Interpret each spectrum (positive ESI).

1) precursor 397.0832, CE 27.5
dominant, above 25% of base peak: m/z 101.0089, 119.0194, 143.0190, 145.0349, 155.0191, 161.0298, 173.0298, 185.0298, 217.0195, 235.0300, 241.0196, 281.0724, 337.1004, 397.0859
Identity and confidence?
Losses from the precursor: C6H10O5 to 235.0300, C6H12O6 to 217.0195. Candidate ion formulas, none certain: C18H16F3N2O3S+ 0.37.

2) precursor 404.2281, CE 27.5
dominant, above 25% of base peak: m/z 70.0660, 85.0291 [C4H5O2+], 114.0917, 123.0445 [C7H7O2+], 123.1171 [C9H15+], 207.1379 [C13H19O2+ loss of C6H15NO6], 252.1232
intermediate, 5-25%: m/z 81.0706 [C6H9+], 151.0393 [C8H7O3+], 153.0549 [C8H9O3+], 177.0544 [C10H9O3+], 179.0709 [C10H11O3+], 234.1135, 386.1599
Annotation?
Ion formula probably C19H34NO8+. Confidence 0.57.

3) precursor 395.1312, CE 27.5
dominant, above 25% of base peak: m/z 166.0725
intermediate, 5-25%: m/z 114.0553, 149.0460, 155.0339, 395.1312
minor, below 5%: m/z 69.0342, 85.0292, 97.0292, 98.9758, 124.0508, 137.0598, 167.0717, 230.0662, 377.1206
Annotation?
Fragments with one fitting formula: 166.0725 C6H8N5O+, 155.0339 C7H7O4+, 149.0460 C6H5N4O+, 114.0553 C5H8NO2+. Candidate ion formulas, none certain: C15H19N6O7+ 0.34.

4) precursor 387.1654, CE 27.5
dominant, above 25% of base peak: m/z 151.0756 [C9H11O2+], 163.0756 [C10H11O2+], 178.0991 [C11H14O2+•], 181.0862 [C10H13O3+], 209.1175 [C12H17O3+ loss of C6H10O6]
intermediate, 5-25%: m/z 83.0499 [C5H7O+], 85.0291 [C4H5O2+], 124.0762, 147.0807 [C10H11O+], 177.0919 [C11H13O2+], 179.1071 [C11H15O2+], 184.0974, 194.0938 [C11H14O3+•], 225.1490 [C13H21O3+ loss of C5H6O6]
What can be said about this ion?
C18H27O9+; most likely C18H26O9 as [M+H]+. No structure assigned. Confidence 0.83.

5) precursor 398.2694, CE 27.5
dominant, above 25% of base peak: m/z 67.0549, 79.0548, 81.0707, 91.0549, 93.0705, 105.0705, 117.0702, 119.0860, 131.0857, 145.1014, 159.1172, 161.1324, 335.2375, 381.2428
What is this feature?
Losses from the precursor: NH3 to 381.2428. Fragments with one fitting formula: 159.1172 C12H15+, 145.1014 C11H13+, 131.0857 C10H11+, 119.0860 C9H11+, 117.0702 C9H9+, 105.0705 C8H9+, 93.0705 C7H9+, 91.0549 C7H7+, 79.0548 C6H7+. Commonly read as 91.0549 (benzyl or tropylium), though other structures fit.

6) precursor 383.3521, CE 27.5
dominant, above 25% of base peak: m/z 55.0550 [C4H7+], 57.0706 [C4H9+], 67.0551 [C5H7+], 69.0707 [C5H9+], 81.0707 [C6H9+], 83.0863 [C6H11+], 93.0707 [C7H9+], 95.0861 [C7H11+], 97.1019 [C7H13+], 105.0701 [C8H9+], 109.1016 [C8H13+]
intermediate, 5-25%: m/z 79.0549 [C6H7+], 107.0865 [C8H11+], 187.1491 [C14H19+ loss of C10H28O3]
Which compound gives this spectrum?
C24H47O3+; most likely C24H46O3 as [M+H]+. No structure assigned. Confidence 0.78.

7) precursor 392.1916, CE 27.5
dominant, above 25% of base peak: m/z 107.0496 [C7H7O+], 163.0756 [C10H11O2+], 167.0705 [C9H11O3+], 195.1019 [C11H15O3+ loss of C6H15NO6], 213.1123 [C11H17O4+ loss of C6H13NO5]
intermediate, 5-25%: m/z 85.0292 [C4H5O2+], 135.0808 [C9H11O+]
minor, below 5%: m/z 69.0342, 79.0549, 103.0546 [C8H7+], 105.0702, 123.0442, 131.0491, 137.0595
What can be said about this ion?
[M+NH4]+ of C17H26O9; a weak lead is Dihydrosyringin, COc1cc(CCCO)cc(OC)c1OC1OC(CO)C(O)C(O)C1O or something close to it. Confidence 0.59.
Ranked candidates for C17H26O9 [M+NH4]+: 0.59 Dihydrosyringin, COc1cc(CCCO)cc(OC)c1OC1OC(CO)C(O)C(O)C1O; 0.41 something else

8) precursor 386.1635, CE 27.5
dominant, above 25% of base peak: m/z 157.1014 [C12H13+], 175.1119 [C12H15O+], 297.1157 [C15H21O4S+ loss of C3H7NO2], 340.1581 [C17H26NO4S+ loss of CH2O2], 386.1635 [C18H28NO6S+ (precursor)]
intermediate, 5-25%: m/z 105.0704 [C8H9+], 131.0858 [C10H11+], 145.1013 [C11H13+], 147.1171 [C11H15+], 183.1171 [C14H15+], 215.0891, 229.1226 [C15H17O2+ loss of C3H11NO4S], 279.1053 [C15H19O3S+ loss of C3H9NO3], 369.1373 [C18H25O6S+ loss of NH3]
Annotation?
Ion formula probably C18H28NO6S+. Confidence 0.61.

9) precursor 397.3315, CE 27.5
dominant, above 25% of base peak: m/z 67.0551 [C5H7+], 69.0708 [C5H9+], 79.0550 [C6H7+], 81.0707 [C6H9+], 91.0548 [C7H7+], 93.0705 [C7H9+], 95.0861 [C7H11+], 107.0859 [C8H11+], 119.0857 [C9H11+], 121.1015 [C9H13+], 157.1015 [C12H13+], 361.3098
intermediate, 5-25%: m/z 105.0703 [C8H9+], 135.1169 [C10H15+]
Which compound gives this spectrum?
Ion formula C24H45O4+; adduct and structure open. Confidence 0.97.

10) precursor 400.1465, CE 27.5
dominant, above 25% of base peak: m/z 136.0619 [C5H6N5+]
intermediate, 5-25%: m/z 268.1042 [C10H14N5O4+ loss of C5H8O4]
minor, below 5%: m/z 57.0344, 69.0343, 85.0291, 97.0288, 115.0393, 119.0357, 400.1468 [C15H22N5O8+ (precursor)]
Which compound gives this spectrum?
[M+H]+ of C15H21N5O8; a weak lead is Nc1ncnc2c1ncn2C1OC(COC2OC(CO)C(O)C2O)C(O)C1O or something close to it. Confidence 0.51.
Ranked candidates for C15H21N5O8 [M+H]+: 0.34 Nc1ncnc2c1ncn2C1OC(COC2OC(CO)C(O)C2O)C(O)C1O; 0.18 Nc1ncnc2c1ncn2C1OC(CO)C(OC2OC(CO)C(O)C2O)C1O; 0.11 Nc1ncnc2c1ncn2C1OC(CO)C(O)C1OC1OC(CO)C(O)C1O; 0.04 Nc1ncnc2c1ncn2C1OC(COC2OCC(O)C(O)C2O)C(O)C1O; 0.04 OCC1OC(Nc2ncnc3c2ncn3C2OC(CO)C(O)C2O)C(O)C1O; 0.29 something else

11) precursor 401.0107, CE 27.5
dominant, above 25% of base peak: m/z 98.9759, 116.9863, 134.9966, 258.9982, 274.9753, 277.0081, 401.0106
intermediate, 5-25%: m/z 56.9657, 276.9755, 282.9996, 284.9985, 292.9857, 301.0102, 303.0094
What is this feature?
Reads as calcium adduct ion (CaC13H15NO9S+). Confidence 0.72.

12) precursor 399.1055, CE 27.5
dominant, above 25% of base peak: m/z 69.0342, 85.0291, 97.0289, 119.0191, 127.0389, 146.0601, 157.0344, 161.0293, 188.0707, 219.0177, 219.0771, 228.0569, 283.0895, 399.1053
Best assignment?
Fragments with one fitting formula: 146.0601 C9H8NO+, 127.0389 C6H7O3+, 97.0289 C5H5O2+.

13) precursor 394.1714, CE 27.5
dominant, above 25% of base peak: m/z 96.0815, 114.0919, 119.0496 [C8H7O+], 137.0600 [C8H9O2+], 147.0443 [C9H7O2+], 160.0971 [C7H14NO3+], 179.0706 [C10H11O3+]
intermediate, 5-25%: m/z 69.0344 [C4H5O+], 85.0292 [C4H5O2+], 91.0550 [C7H7+], 97.0289 [C5H5O2+], 142.0864, 167.0709 [C9H11O3+], 304.1397 [C13H22NO7+ loss of C3H6O3]
Which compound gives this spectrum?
Ion formula probably C16H28NO10+. Confidence 0.83.

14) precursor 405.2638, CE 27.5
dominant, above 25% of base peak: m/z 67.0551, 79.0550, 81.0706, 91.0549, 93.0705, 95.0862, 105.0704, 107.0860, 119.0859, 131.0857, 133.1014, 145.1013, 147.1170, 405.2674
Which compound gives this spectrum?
Fragments with one fitting formula: 147.1170 C11H15+, 145.1013 C11H13+, 133.1014 C10H13+, 131.0857 C10H11+, 119.0859 C9H11+, 107.0860 C8H11+, 105.0704 C8H9+, 95.0862 C7H11+, 93.0705 C7H9+.

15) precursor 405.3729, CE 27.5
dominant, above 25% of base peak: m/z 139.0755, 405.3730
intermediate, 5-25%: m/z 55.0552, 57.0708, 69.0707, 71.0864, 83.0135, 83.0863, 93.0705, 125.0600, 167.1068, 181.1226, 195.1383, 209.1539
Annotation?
Fragments with one fitting formula: 125.0600 C7H9O2+, 93.0705 C7H9+.

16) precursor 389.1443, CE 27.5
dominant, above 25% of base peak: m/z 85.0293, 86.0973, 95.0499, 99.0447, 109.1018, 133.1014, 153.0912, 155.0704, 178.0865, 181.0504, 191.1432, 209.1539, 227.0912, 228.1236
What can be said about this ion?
Losses from the precursor: C6H10O5 to 227.0912. Fragments with one fitting formula: 155.0704 C8H11O3+, 133.1014 C10H13+, 109.1018 C8H13+, 99.0447 C5H7O2+.

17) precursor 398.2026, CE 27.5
dominant, above 25% of base peak: m/z 69.0344 [C4H5O+], 69.0707 [C5H9+], 73.0293 [C3H5O2+], 85.0291 [C4H5O2+], 97.0289 [C5H5O2+], 127.0392 [C6H7O3+], 133.0498 [C5H9O4+], 145.0496 [C6H9O4+], 163.0603 [C6H11O5+]
intermediate, 5-25%: m/z 55.0187 [C3H3O+], 57.0345 [C3H5O+], 61.0292 [C2H5O2+], 81.0342 [C5H5O+], 115.0395 [C5H7O3+]
Annotation?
[M+NH4]+ of C16H28O10; a weak lead is C=C(C)CCOC1OC(COC2OCC(O)C(O)C2O)C(O)C(O)C1O or something close to it. Confidence 0.52.

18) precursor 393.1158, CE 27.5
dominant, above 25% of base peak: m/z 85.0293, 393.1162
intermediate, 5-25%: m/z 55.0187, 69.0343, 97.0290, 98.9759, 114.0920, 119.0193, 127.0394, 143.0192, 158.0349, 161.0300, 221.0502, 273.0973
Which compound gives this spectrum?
Fragments with one fitting formula: 127.0394 C6H7O3+, 114.0920 C6H12NO+, 97.0290 C5H5O2+.

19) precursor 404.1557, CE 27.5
dominant, above 25% of base peak: m/z 110.0605 [C6H8NO+], 252.1234 [C13H18NO4+ loss of C4H8O6]
intermediate, 5-25%: m/z 57.0344 [C3H5O+], 70.0660 [C4H8N+], 73.0293 [C3H5O2+], 85.0291 [C4H5O2+], 97.0289 [C5H5O2+], 114.0917 [C6H12NO+], 123.0444 [C7H7O2+], 151.0390 [C8H7O3+], 234.1128 [C13H16NO3+ loss of C4H10O7], 242.1029 [C11H16NO5+ loss of C6H10O5], 272.1135 [C12H18NO6+ loss of C5H8O4], 386.1619
What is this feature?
Ion formula probably C17H26NO10+. Confidence 0.59.

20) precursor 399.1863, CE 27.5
dominant, above 25% of base peak: m/z 69.0707 [C5H9+], 71.0499 [C4H7O+], 85.0291 [C4H5O2+], 97.0288 [C5H5O2+], 167.0708 [C9H11O3+]
intermediate, 5-25%: m/z 69.0344 [C4H5O+], 127.0395 [C6H7O3+], 129.0550 [C6H9O3+], 135.0441 [C8H7O2+], 145.0500 [C6H9O4+], 147.0653 [C6H11O4+], 237.0287, 237.1294, 339.0745
Identity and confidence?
Ion formula probably C16H31O11+. Confidence 0.69.
Ranked candidates for C16H30O11 [M+H]+: 0.05 CC(C)(C)OC1OC(COC2OC(CO)C(O)C(O)C2O)C(O)C(O)C1O; 0.04 CC(C)(C)OC1OC(CO)C(OC2OC(CO)C(O)C(O)C2O)C(O)C1O; 0.04 CCCCOC1OC(CO)C(OC2OC(CO)C(O)C(O)C2O)C(O)C1O; 0.03 CC(C)(C)OC1OC(CO)C(O)C(OC2OC(CO)C(O)C(O)C2O)C1O; 0.84 something else

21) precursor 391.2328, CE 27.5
dominant, above 25% of base peak: m/z 95.0864 [C7H11+], 211.1694 [C13H23O2+ loss of C6H12O6]
intermediate, 5-25%: m/z 67.0549 [C5H7+], 69.0705 [C5H9+], 81.0705 [C6H9+], 91.0547 [C7H7+], 93.0701 [C7H9+], 107.0854 [C8H11+], 109.1016 [C8H13+], 149.0232 [C8H5O3+], 175.1484 [C13H19+], 178.0867, 181.1587 [C12H21O+], 193.1590 [C13H21O+ loss of C6H14O7]
Annotation?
C19H35O8+; most likely C19H34O8 as [M+H]+. No structure assigned. Confidence 0.88.

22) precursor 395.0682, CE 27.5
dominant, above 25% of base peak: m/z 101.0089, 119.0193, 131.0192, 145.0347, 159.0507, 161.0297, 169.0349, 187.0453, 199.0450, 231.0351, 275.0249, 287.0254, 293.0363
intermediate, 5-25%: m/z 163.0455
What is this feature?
Unassigned.

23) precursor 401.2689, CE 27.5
dominant, above 25% of base peak: m/z 81.0707 [C6H9+], 93.0705 [C7H9+], 95.0861 [C7H11+], 105.0704 [C8H9+], 119.0858 [C9H11+], 125.0600 [C7H9O2+], 157.1013 [C12H13+], 159.1171 [C12H15+], 161.1325 [C12H17+], 175.1121 [C12H15O+], 207.1380 [C13H19O2+ loss of C12H18O2], 337.2524, 355.2635 [C24H35O2+ loss of CH2O2], 401.2690 [C25H37O4+ (precursor)]
Annotation?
Ion formula C25H37O4+; adduct and structure open. Confidence 1.00.

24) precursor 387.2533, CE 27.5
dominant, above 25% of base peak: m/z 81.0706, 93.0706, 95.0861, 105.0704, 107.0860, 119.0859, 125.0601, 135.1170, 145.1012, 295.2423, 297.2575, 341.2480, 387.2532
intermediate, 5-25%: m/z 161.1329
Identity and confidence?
Losses from the precursor: CH2O2 to 341.2480. Fragments with one fitting formula: 161.1329 C12H17+, 145.1012 C11H13+, 135.1170 C10H15+, 125.0601 C7H9O2+, 119.0859 C9H11+, 107.0860 C8H11+, 105.0704 C8H9+, 95.0861 C7H11+, 93.0706 C7H9+.

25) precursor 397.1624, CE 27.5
dominant, above 25% of base peak: m/z 216.0760 [C11H13NaO3+•], 397.1622 [C21H26NaO6+ (precursor)]
intermediate, 5-25%: m/z 81.0706 [C6H9+], 91.0549 [C7H7+], 93.0706 [C7H9+], 95.0862 [C7H11+], 105.0704 [C8H9+], 107.0859 [C8H11+], 117.0703 [C9H9+], 119.0859 [C9H11+], 131.0858 [C10H11+], 135.0806 [C9H11O+], 145.1012 [C11H13+], 159.1172 [C12H15+]
Best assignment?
Ion formula probably C21H26NaO6+. Confidence 0.57.

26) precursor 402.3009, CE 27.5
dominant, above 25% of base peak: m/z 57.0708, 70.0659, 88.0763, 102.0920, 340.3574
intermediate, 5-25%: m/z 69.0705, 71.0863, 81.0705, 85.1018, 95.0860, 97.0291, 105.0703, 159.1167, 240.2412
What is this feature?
Fragments with one fitting formula: 105.0703 C8H9+, 102.0920 C5H12NO+, 97.0291 C5H5O2+, 95.0860 C7H11+, 88.0763 C4H10NO+, 85.1018 C6H13+, 81.0705 C6H9+, 69.0705 C5H9+.

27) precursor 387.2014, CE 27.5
dominant, above 25% of base peak: m/z 85.0291 [C4H5O2+], 167.0705 [C9H11O3+], 225.1485 [C13H21O3+ loss of C6H10O5]
intermediate, 5-25%: m/z 55.0551 [C4H7+], 69.0343 [C4H5O+], 81.0342 [C5H5O+], 83.0498 [C5H7O+], 95.0495 [C6H7O+], 97.0290 [C5H5O2+], 109.1017 [C8H13+], 123.0807 [C8H11O+], 123.1173 [C9H15+], 207.1381 [C13H19O2+ loss of C6H12O6], 387.2027 [C19H31O8+ (precursor)]
What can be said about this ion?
C19H31O8+; most likely C19H30O8 as [M+H]+. No structure assigned. Confidence 0.75.

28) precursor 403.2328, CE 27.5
dominant, above 25% of base peak: m/z 223.1695 [C14H23O2+ loss of C6H12O6], 241.1796 [C14H25O3+ loss of C6H10O5]
intermediate, 5-25%: m/z 69.8780, 81.0707 [C6H9+], 83.0498 [C5H7O+], 93.0706 [C7H9+], 95.0864 [C7H11+], 101.0602 [C5H9O2+], 105.0701 [C8H9+], 107.0861 [C8H11+], 109.1016 [C8H13+], 119.0856 [C9H11+], 123.1176 [C9H15+], 145.1016 [C11H13+]
Best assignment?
C20H35O8+; most likely C20H34O8 as [M+H]+. No structure assigned. Confidence 0.84.

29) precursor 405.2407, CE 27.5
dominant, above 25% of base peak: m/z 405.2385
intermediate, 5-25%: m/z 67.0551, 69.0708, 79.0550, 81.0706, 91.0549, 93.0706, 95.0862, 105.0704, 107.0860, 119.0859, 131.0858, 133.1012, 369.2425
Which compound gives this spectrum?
Fragments with one fitting formula: 133.1012 C10H13+, 131.0858 C10H11+, 119.0859 C9H11+, 107.0860 C8H11+, 105.0704 C8H9+, 95.0862 C7H11+, 93.0706 C7H9+, 91.0549 C7H7+. Commonly read as 91.0549 (benzyl or tropylium), though other structures fit.

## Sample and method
Study organism: Laurus nobilis
Acquired on: Q Exactive
Project: Reference metabolome of Laurus nobilis, several tissues, redundant spectra removed
